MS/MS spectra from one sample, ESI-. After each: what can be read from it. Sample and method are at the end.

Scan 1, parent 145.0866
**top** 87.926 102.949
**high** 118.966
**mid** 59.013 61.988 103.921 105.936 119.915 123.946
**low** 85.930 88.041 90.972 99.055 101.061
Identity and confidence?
Ion formula probably C7H13O3-. Much of the strong signal is not assigned to this ion. The spectrum may be mixed. Elutes at 5.7 min. CE 40.

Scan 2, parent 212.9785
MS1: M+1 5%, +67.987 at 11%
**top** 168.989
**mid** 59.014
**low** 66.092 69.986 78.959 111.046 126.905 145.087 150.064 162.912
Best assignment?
Ion formula probably C4F7O2-. Likely class: Alkyl halides. Estimated probability 0.54. Elutes at 5.8 min. CE 40.
Peaks: 168.989 C3F7-
Possible structures for C4HF7O2 [M-H]- (probability): PFBA, O=C(O)C(F)(F)C(F)(F)C(F)(F)F, p=0.30 | 2,3,3,3-tetrafluoro-2-(trifluoromethyl)propanoic acid, O=C(O)C(F)(C(F)(F)F)C(F)(F)F, p=0.05 | something else, p=0.65

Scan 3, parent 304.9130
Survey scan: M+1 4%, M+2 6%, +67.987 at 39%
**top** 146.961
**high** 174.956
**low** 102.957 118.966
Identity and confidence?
Likely inorganic or metal-containing ion. Estimated probability 0.80. Elutes at 5.8 min. CE 40.

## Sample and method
Organism or sample type: Caenorhabditis elegans
Treatment: heat shock
Method: negative mode
Fraction: 4-4.5 min
Sample: fractionation: fraction 4-4.5 min
Study: Heatshock response of C. elegans using IROA (II)
Repository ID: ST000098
